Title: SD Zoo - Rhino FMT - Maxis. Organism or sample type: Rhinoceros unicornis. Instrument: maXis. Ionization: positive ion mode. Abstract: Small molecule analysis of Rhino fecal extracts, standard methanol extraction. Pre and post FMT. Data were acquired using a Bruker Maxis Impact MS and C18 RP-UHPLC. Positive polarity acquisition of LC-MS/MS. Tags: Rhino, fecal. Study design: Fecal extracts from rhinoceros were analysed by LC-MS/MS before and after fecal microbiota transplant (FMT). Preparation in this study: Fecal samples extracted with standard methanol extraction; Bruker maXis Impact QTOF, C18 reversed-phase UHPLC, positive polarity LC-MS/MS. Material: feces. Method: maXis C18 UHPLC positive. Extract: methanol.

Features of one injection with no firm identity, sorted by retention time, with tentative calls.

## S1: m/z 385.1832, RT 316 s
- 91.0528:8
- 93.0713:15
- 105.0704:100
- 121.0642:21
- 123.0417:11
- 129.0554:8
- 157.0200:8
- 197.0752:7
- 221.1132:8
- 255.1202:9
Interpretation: By mass alone: 129.0554 C6H9O3+, 105.0704 C8H9+.

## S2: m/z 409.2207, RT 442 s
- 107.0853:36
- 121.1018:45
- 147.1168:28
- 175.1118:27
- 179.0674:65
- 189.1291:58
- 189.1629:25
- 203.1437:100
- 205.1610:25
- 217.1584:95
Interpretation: By mass alone: 147.1168 C11H15+, 121.1018 C9H13+, 107.0853 C8H11+.

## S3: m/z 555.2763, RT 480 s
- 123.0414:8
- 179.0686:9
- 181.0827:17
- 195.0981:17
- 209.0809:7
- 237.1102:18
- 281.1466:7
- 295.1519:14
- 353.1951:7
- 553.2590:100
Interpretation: Formula candidates: C23H43N2O13+ (87% of fragment height).

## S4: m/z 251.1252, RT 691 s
- 123.0428:5
- 193.0832:100 C9H14NaO3+ loss of C3H6O
- 194.0823:10
- 195.1003:15 C9H16NaO3+ loss of C3H4O
- 251.1260:21 C12H20NaO4+ precursor
Interpretation: Ion C12H20NaO4+, likely [M+Na]+ of C12H20O4; structure open.
